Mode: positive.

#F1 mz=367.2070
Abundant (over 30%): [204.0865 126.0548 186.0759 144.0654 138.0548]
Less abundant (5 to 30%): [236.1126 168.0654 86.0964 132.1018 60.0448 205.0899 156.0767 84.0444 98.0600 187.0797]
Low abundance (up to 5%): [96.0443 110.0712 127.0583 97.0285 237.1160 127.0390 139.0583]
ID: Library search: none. Formula candidates: C15H31N2O8+ (82% of fragment height). Low-mass fragments fit 144.0654 C6H10NO3+, 86.0964 C5H12N+, 84.0444 C4H6NO+, 60.0448 C2H6NO+. Often a marker: 86.0964 (leucine or isoleucine immonium); isomers are possible. Eluted at 0.4 min.

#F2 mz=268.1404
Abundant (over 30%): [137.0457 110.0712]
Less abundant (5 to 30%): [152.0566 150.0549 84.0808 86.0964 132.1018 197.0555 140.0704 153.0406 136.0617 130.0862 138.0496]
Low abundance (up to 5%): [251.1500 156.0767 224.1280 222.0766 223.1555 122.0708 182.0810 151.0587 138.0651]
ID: Ion C11H18N5O3+, likely [M+H]+ of C11H17N5O3; structure open. This scan alone may not settle the call. Estimated probability 0.83. Eluted at 0.4 min.
Annotated peaks: 84.0808: C5H10N+ loss of C6H8N4O3; 86.0964: C5H12N+ loss of C6H6N4O3; 110.0712: C5H8N3+ loss of C6H10N2O3; 130.0862: C6H12NO2+ loss of C5H6N4O; 132.1018: C6H14NO2+ loss of C5H4N4O; 136.0617: C5H6N5+ loss of C6H12O3; 137.0457: C5H5N4O+ loss of C6H13NO2; 140.0704: C7H10NO2+ loss of C4H8N4O; 150.0549: C8H8NO2+ loss of C3H10N4O; 152.0566: C5H6N5O+ loss of C6H12O2; 153.0406: C5H5N4O2+ loss of C6H13NO; 197.0555: C6H7N5O3+•

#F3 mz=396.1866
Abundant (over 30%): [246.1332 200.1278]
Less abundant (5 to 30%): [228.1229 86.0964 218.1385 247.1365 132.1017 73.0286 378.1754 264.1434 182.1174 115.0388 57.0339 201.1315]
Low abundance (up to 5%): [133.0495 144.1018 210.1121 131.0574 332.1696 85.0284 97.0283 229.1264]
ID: Ion C16H30NO10+, likely [M+H]+ of C16H29NO10; structure open. Estimated probability 0.79. Eluted at 0.4 min.
Annotated peaks: 57.0339: C3H5O+; 73.0286: C3H5O2+; 85.0284: C4H5O2+; 86.0964: C5H12N+; 97.0283: C5H5O2+; 115.0388: C5H7O3+; 132.1017: C6H14NO2+; 133.0495: C5H9O4+; 144.1018: C7H14NO2+; 182.1174: C10H16NO2+; 200.1278: C10H18NO3+ loss of C6H12O7; 210.1121: C11H16NO3+ loss of C5H14O7; 218.1385: C10H20NO4+ loss of C6H10O6; 228.1229: C11H18NO4+ loss of C5H12O6; 246.1332: C11H20NO5+ loss of C5H10O5; 264.1434: C11H22NO6+ loss of C5H8O4; 332.1696: C15H26NO7+ loss of CH2O2 + H2O; 378.1754: C16H28NO9+ loss of H2O

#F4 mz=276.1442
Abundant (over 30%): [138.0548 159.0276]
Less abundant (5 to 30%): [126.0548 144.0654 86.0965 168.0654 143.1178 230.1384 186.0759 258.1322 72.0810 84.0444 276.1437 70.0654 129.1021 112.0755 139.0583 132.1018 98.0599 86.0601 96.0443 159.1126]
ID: Ion C12H22NO6+, likely [M+H]+ of C12H21NO6; structure open. Estimated probability 0.78. Eluted at 0.4 min.
Annotated peaks: 70.0654: C4H8N+; 72.0810: C4H10N+; 84.0444: C4H6NO+ loss of C8H16O5; 86.0601: C4H8NO+ loss of C8H14O5; 86.0965: C5H12N+ loss of C7H10O6; 96.0443: C5H6NO+ loss of C7H16O5; 98.0599: C5H8NO+ loss of C7H14O5; 112.0755: C6H10NO+ loss of C6H12O5; 126.0548: C6H8NO2+ loss of C6H14O4; 132.1018: C6H14NO2+ loss of C6H8O4; 138.0548: C7H8NO2+ loss of C5H14O4; 144.0654: C6H10NO3+ loss of C6H12O3; 159.0276: C6H7O5+ loss of C6H15NO; 186.0759: C8H12NO4+ loss of C4H10O2; 230.1384: C11H20NO4+ loss of CH2O2; 258.1322: C12H20NO5+ loss of H2O; 276.1437: C12H22NO6+ (precursor)

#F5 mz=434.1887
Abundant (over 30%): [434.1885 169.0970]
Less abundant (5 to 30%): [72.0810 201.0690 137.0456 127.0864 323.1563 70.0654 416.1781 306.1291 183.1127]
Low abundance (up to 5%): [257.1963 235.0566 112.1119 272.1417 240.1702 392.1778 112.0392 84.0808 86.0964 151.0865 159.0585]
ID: Ion C17H32N5O4S2+, likely [M+H]+ of C17H31N5O4S2; structure open. Estimated probability 0.86. Eluted at 0.4 min.
Annotated peaks: 70.0654: C4H8N+; 72.0810: C4H10N+; 84.0808: C5H10N+; 86.0964: C5H12N+; 112.0392: C5H6NO2+; 112.1119: C7H14N+; 127.0864: C6H11N2O+; 151.0865: C8H11N2O+; 159.0585: C6H11N2OS+; 169.0970: C8H13N2O2+; 183.1127: C9H15N2O2+; 240.1702: C12H22N3O2+ loss of C5H10N2O2S2; 257.1963: C12H25N4O2+ loss of C5H7NO2S2; 272.1417: C12H22N3O2S+ loss of C5H10N2O2S; 323.1563: C12H27N4O2S2+ loss of C5H5NO2; 392.1778: C15H30N5O3S2+ loss of C2H2O; 416.1781: C17H30N5O3S2+ loss of H2O; 434.1885: C17H32N5O4S2+ (precursor)

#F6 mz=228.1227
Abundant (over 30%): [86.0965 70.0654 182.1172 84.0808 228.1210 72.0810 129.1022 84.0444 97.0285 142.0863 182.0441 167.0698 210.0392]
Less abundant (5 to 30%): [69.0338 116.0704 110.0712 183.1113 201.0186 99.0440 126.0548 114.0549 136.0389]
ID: Ion C11H18NO4+, likely [M+H]+ of C11H17NO4; structure open. Estimated probability 0.71. Eluted at 0.4 min.
Annotated peaks: 69.0338: C4H5O+ loss of C7H13NO3; 70.0654: C4H8N+ loss of C7H10O4; 72.0810: C4H10N+ loss of C7H8O4; 84.0444: C4H6NO+ loss of C7H12O3; 84.0808: C5H10N+ loss of C6H8O4; 86.0965: C5H12N+ loss of C6H6O4; 97.0285: C5H5O2+ loss of C6H13NO2; 99.0440: C5H7O2+ loss of C6H11NO2; 114.0549: C5H8NO2+ loss of C6H10O2; 116.0704: C5H10NO2+ loss of C6H8O2; 126.0548: C6H8NO2+ loss of C5H10O2; 142.0863: C7H12NO2+ loss of C4H6O2; 167.0698: C9H11O3+ loss of C2H7NO; 182.1172: C10H16NO2+ loss of CH2O2; 228.1210: C11H18NO4+ (precursor)
Structure candidates for C11H17NO4 [M+H]+, most likely first: CCC(C)C(NC(=O)C=CC(C)=O)C(=O)O (in silico): 0.15; CC(=O)C=CC(=O)NC(CC(C)C)C(=O)O (in silico): 0.04; other: 0.81

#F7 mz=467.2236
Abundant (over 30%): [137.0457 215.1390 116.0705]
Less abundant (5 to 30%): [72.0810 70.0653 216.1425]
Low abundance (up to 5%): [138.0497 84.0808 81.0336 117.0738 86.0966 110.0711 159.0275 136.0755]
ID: Ion formula probably C19H35N2O11+. Another ion of the same compound would help confirm this. Estimated probability 0.70. Eluted at 0.4 min.
Annotated peaks: 70.0653: C4H8N+; 72.0810: C4H10N+; 116.0705: C5H10NO2+; 215.1390: C10H19N2O3+

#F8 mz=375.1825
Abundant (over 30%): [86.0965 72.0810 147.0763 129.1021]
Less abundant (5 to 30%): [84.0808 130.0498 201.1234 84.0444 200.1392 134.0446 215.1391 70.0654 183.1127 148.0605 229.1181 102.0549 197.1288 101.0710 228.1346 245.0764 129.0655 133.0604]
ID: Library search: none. No formula scored well. Low-mass fragments fit 130.0498 C5H8NO3+, 129.0655 C5H9N2O2+, 102.0549 C4H8NO2+, 101.0710 C4H9N2O+, 86.0965 C5H12N+, 84.0808 C5H10N+, 84.0444 C4H6NO+, 72.0810 C4H10N+, 70.0654 C4H8N+. Often a marker: 86.0965 (leucine or isoleucine immonium), 84.0808 (lysine or pipecolate immonium), 84.0444 (glutamate or glutamine fragment); isomers are possible. Eluted at 0.5 min.

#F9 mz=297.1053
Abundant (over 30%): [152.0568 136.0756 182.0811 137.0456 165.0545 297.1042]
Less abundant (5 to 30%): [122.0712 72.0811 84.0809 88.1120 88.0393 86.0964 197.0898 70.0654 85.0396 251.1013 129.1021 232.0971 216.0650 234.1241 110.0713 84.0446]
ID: Ion formula probably C11H18N2NaO6+. Estimated probability 0.70. Eluted at 0.5 min.
Annotated peaks: 70.0654: C4H8N+; 72.0811: C4H10N+; 84.0446: C4H6NO+; 84.0809: C5H10N+; 85.0396: C3H5N2O+; 86.0964: C5H12N+; 88.0393: C3H6NO2+; 88.1120: C5H14N+; 129.1021: C6H13N2O+ loss of C5H5NaO5; 136.0756: C8H10NO+ loss of C3H8NNaO5; 152.0568: C7H8N2O2+•; 165.0545: C9H9O3+ loss of C2H9N2NaO3; 182.0811: C9H12NO3+ loss of C2H6NNaO3; 197.0898: C7H14N2NaO3+ loss of C4H4O3; 251.1013: C10H16N2NaO4+ loss of CH2O2; 297.1042: C11H18N2NaO6+ (precursor)

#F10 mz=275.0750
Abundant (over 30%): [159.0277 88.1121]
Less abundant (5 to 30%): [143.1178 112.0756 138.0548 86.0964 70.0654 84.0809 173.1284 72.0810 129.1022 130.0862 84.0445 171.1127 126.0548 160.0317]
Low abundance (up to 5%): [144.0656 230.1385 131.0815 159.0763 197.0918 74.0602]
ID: [M+Na]+ of C10H12N4O4, probably Deoxyinosine, O=c1[nH]cnc2c1ncn2C1CC(O)C(CO)O1. Estimated probability 0.71. Eluted at 0.5 min.
Annotated peaks: 70.0654: C4H8N+; 72.0810: C4H10N+; 74.0602: C3H8NO+; 84.0445: C4H6NO+ loss of C6H6N3NaO3; 84.0809: C5H10N+ loss of C5H2N3NaO4; 112.0756: C6H10NO+ loss of C4H2N3NaO3; 126.0548: C6H8NO2+ loss of C4H4N3NaO2; 138.0548: C7H8NO2+ loss of C3H4N3NaO2; 144.0656: C6H10NO3+ loss of C4H2N3NaO; 159.0277: C5H4N4NaO+ loss of C5H8O3; 159.0763: C6H11N2O3+ loss of C4HN2NaO
Structure candidates for C10H12N4O4 [M+Na]+, most likely first: Deoxyinosine, O=c1[nH]cnc2c1ncn2C1CC(O)C(CO)O1: 0.71; other: 0.29

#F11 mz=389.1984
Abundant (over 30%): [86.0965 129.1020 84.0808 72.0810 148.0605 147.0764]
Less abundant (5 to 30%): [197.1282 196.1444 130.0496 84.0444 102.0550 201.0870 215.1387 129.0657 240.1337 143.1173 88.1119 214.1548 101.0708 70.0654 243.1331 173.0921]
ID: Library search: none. No formula scored well. Low-mass fragments fit 130.0496 C5H8NO3+, 102.0550 C4H8NO2+, 101.0708 C4H9N2O+, 88.1119 C5H14N+, 86.0965 C5H12N+, 84.0808 C5H10N+, 84.0444 C4H6NO+, 72.0810 C4H10N+, 70.0654 C4H8N+. Often a marker: 86.0965 (leucine or isoleucine immonium), 84.0808 (lysine or pipecolate immonium), 84.0444 (glutamate or glutamine fragment); isomers are possible. Eluted at 0.5 min.

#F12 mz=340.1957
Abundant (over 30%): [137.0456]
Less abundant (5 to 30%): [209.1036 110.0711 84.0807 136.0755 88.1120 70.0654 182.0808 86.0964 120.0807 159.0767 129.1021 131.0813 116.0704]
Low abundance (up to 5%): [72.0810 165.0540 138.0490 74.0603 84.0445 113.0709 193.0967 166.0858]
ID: Ion C15H26N5O4+, likely [M+H]+ of C15H25N5O4; structure open. This scan alone may not settle the call. Estimated probability 0.78. Eluted at 0.5 min.
Annotated peaks: 70.0654: C4H8N+; 72.0810: C4H10N+; 74.0603: C3H8NO+; 84.0807: C5H10N+; 86.0964: C5H12N+; 88.1120: C5H14N+; 110.0711: C5H8N3+; 116.0704: C5H10NO2+; 120.0807: C8H10N+; 129.1021: C6H13N2O+; 131.0813: C5H11N2O2+; 136.0755: C8H10NO+; 137.0456: C5H5N4O+; 159.0767: C6H11N2O3+ loss of C9H15N3O; 165.0540: C9H9O3+ loss of C6H17N5O; 182.0808: C9H12NO3+ loss of C6H14N4O; 209.1036: C9H13N4O2+ loss of C6H13NO2
Structure candidates for C15H25N5O4 [M+H]+, most likely first: CCC(C)C(NC(=O)C(Cc1cnc[nH]1)NC(=O)C(C)N)C(=O)O: 0.07; CC(C)CC(NC(=O)C(Cc1cnc[nH]1)NC(=O)C(C)N)C(=O)O: 0.03; other: 0.90

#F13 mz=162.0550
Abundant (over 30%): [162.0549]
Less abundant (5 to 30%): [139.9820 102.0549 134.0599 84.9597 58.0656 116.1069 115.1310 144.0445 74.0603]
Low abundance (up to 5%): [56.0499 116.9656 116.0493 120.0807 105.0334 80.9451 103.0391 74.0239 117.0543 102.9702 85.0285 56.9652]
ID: Ion C9H8NO2+, likely [M+H]+ of C9H7NO2; structure open. Eluted at 0.5 min.

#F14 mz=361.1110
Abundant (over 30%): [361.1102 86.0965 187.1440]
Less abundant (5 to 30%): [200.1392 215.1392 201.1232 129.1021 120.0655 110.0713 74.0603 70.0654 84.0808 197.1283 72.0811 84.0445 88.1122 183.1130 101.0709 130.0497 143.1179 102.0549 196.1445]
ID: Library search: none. No formula scored well. Low-mass fragments fit 130.0497 C5H8NO3+, 120.0655 C4H10NO3+, 102.0549 C4H8NO2+, 101.0709 C4H9N2O+, 88.1122 C5H14N+, 86.0965 C5H12N+, 84.0808 C5H10N+, 84.0445 C4H6NO+, 74.0603 C3H8NO+, 72.0811 C4H10N+, 70.0654 C4H8N+. Often a marker: 86.0965 (leucine or isoleucine immonium), 84.0808 (lysine or pipecolate immonium), 70.0654 (proline immonium); isomers are possible. Eluted at 0.5 min.

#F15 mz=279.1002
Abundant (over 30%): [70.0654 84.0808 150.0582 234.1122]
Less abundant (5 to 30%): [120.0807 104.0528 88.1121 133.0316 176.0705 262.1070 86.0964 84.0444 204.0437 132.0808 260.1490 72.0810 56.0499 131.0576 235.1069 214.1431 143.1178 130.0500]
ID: Likely gamma-Glutamylmethionine, CSCCC(NC(=O)CCC(N)C(=O)O)C(=O)O or a close isomer (C10H18N2O5S, [M+H]+). Estimated probability 0.72. Eluted at 0.5 min.
Annotated peaks: 56.0499: C3H6N+; 70.0654: C4H8N+; 72.0810: C4H10N+; 84.0444: C4H6NO+ loss of C6H13NO4S; 84.0808: C5H10N+ loss of C5H9NO5S; 86.0964: C5H12N+ loss of C5H7NO5S; 88.1121: C5H14N+ loss of C5H5NO5S; 104.0528: C4H10NS+ loss of C6H9NO5; 120.0807: C8H10N+ loss of C2H9NO5S; 130.0500: C5H8NO3+ loss of C5H11NO2S; 132.0808: C9H10N+ loss of CH9NO5S; 133.0316: C5H9O2S+ loss of C5H10N2O3; 143.1178: C7H15N2O+ loss of C3H4O4S; 150.0582: C5H12NO2S+ loss of C5H7NO3; 176.0705: C10H10NO2+ loss of H9NO3S
Structure candidates for C10H18N2O5S [M+H]+, most likely first: gamma-Glutamylmethionine, CSCCC(NC(=O)CCC(N)C(=O)O)C(=O)O: 0.26; other: 0.74

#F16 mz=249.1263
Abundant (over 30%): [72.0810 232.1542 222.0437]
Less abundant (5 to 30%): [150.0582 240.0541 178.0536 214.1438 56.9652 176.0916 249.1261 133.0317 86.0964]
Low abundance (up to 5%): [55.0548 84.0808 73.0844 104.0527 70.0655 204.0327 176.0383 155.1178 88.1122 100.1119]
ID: Tentatively CSCCC(NC(=O)C(N)C(C)C)C(=O)O or a related isomer (C10H20N2O3S, [M+H]+). Estimated probability 0.70. Eluted at 0.6 min.
Annotated peaks: 55.0548: C4H7+ loss of C6H14N2O3S; 72.0810: C4H10N+ loss of C6H11NO3S; 84.0808: C5H10N+ loss of C5H11NO3S; 86.0964: C5H12N+ loss of C5H9NO3S; 104.0527: C4H10NS+ loss of C6H11NO3; 133.0317: C5H9O2S+ loss of C5H12N2O; 150.0582: C5H12NO2S+ loss of C5H9NO; 178.0536: C6H12NO3S+ loss of C4H9N; 249.1261: C10H21N2O3S+ (precursor)
Structure candidates for C10H20N2O3S [M+H]+, most likely first: CSCCC(NC(=O)C(N)C(C)C)C(=O)O: 0.70; other: 0.30

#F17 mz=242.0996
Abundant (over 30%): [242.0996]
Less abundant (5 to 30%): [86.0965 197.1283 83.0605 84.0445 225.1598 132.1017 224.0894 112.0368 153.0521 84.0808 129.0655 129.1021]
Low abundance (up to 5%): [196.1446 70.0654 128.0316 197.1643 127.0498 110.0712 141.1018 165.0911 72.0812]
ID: [M+Na]+ of C9H17NO5, probably pantothenic acid, CC(C)(CO)C(O)C(=O)NCCC(=O)O. Estimated probability 0.73. Eluted at 0.6 min.
Annotated peaks: 70.0654: C4H8N+ loss of C5H9NaO5; 72.0812: C4H10N+ loss of C5H7NaO5; 84.0445: C4H6NO+ loss of C5H11NaO4; 84.0808: C5H10N+ loss of C4H7NaO5; 86.0965: C5H12N+ loss of C4H5NaO5; 112.0368: C3H7NNaO2+ loss of C6H10O3; 128.0316: C3H7NNaO3+ loss of C6H10O2; 132.1017: C6H14NO2+ loss of C3H3NaO3; 153.0521: C6H10NaO3+ loss of C3H7NO2; 224.0894: C9H15NNaO4+ loss of H2O; 242.0996: C9H17NNaO5+ (precursor)
Structure candidates for C9H17NO5 [M+Na]+, most likely first: pantothenic acid, CC(C)(CO)C(O)C(=O)NCCC(=O)O: 0.73; other: 0.27

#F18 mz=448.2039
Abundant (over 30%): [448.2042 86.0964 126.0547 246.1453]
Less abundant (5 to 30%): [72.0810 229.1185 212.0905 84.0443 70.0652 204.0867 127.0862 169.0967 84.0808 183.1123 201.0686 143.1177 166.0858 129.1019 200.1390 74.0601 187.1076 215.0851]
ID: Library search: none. No formula scored well. Low-mass fragments fit 86.0964 C5H12N+, 84.0808 C5H10N+, 84.0443 C4H6NO+, 74.0601 C3H8NO+, 72.0810 C4H10N+, 70.0652 C4H8N+. Often a marker: 86.0964 (leucine or isoleucine immonium), 84.0808 (lysine or pipecolate immonium), 84.0443 (glutamate or glutamine fragment); isomers are possible. Eluted at 0.6 min.

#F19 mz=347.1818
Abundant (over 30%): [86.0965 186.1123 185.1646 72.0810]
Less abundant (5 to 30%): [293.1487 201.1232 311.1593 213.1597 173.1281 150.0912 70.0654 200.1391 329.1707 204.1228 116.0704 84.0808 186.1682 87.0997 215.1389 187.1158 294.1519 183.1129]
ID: Ion C15H27N2O7+, likely [M+H]+ of C15H26N2O7; structure open. This scan alone may not settle the call. Estimated probability 0.72. Eluted at 0.6 min.
Annotated peaks: 70.0654: C4H8N+; 72.0810: C4H10N+; 84.0808: C5H10N+; 86.0965: C5H12N+; 116.0704: C5H10NO2+; 150.0912: C9H12NO+ loss of C6H15NO6; 173.1281: C8H17N2O2+ loss of C7H10O5; 183.1129: C9H15N2O2+ loss of C6H12O5; 185.1646: C10H21N2O+ loss of C5H6O6; 186.1123: C9H16NO3+ loss of C6H11NO4; 201.1232: C9H17N2O3+ loss of C6H10O4; 204.1228: C9H18NO4+ loss of C6H9NO3; 213.1597: C11H21N2O2+ loss of C4H6O5; 215.1389: C10H19N2O3+ loss of C5H8O4; 293.1487: C15H21N2O4+ loss of 3 H2O; 311.1593: C15H23N2O5+ loss of 2 H2O; 329.1707: C15H25N2O6+ loss of H2O

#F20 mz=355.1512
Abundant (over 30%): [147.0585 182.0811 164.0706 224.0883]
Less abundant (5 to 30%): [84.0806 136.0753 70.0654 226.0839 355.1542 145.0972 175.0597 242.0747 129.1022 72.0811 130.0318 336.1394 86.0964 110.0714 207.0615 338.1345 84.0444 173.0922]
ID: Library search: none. No formula scored well. Low-mass fragments fit 86.0964 C5H12N+, 84.0806 C5H10N+, 84.0444 C4H6NO+, 72.0811 C4H10N+, 70.0654 C4H8N+. Often a marker: 84.0806 (lysine or pipecolate immonium), 70.0654 (proline immonium); isomers are possible. Eluted at 0.6 min.

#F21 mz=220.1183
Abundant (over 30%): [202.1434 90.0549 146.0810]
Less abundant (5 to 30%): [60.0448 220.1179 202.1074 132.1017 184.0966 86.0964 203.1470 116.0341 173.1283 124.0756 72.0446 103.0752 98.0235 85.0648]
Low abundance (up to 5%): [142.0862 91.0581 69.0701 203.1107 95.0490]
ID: Ion formula C9H18NO5+; adduct and structure open. Likely class: Organooxygen compounds. Estimated probability 1.00. Eluted at 0.6 min.
Annotated peaks: 60.0448: C2H6NO+ loss of C7H12O4; 72.0446: C3H6NO+ loss of C6H12O4; 85.0648: C5H9O+ loss of C4H9NO4; 86.0964: C5H12N+ loss of C4H6O5; 90.0549: C3H8NO2+ loss of C6H10O3; 98.0235: C4H4NO2+ loss of C5H14O3; 103.0752: C5H11O2+ loss of C4H7NO3; 116.0341: C4H6NO3+ loss of C5H12O2; 124.0756: C7H10NO+ loss of C2H8O4; 132.1017: C6H14NO2+ loss of C3H4O3; 142.0862: C7H12NO2+ loss of C2H6O3; 146.0810: C6H12NO3+ loss of C3H6O2; 184.0966: C9H14NO3+ loss of 2 H2O; 202.1074: C9H16NO4+ loss of H2O; 220.1179: C9H18NO5+ (precursor)

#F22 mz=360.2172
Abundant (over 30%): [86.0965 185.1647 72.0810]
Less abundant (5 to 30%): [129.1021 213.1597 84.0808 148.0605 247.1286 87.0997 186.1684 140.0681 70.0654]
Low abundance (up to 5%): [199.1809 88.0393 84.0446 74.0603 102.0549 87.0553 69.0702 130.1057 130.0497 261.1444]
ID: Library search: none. No formula scored well. Low-mass fragments fit 86.0965 C5H12N+, 84.0808 C5H10N+, 72.0810 C4H10N+, 70.0654 C4H8N+. Often a marker: 84.0808 (lysine or pipecolate immonium); isomers are possible. Eluted at 0.6 min.

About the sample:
Organism or sample type: Mus musculus
Mass spectrometer: Q Exactive
Preparation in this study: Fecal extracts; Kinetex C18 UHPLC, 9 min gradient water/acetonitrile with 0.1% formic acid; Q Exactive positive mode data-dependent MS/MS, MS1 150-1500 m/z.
Method: C18 UHPLC, Q Exactive, positive mode
Strain: C57BL/6N
Material: feces
Dataset: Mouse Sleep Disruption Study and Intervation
Tags: Sleep Disruption
MassIVE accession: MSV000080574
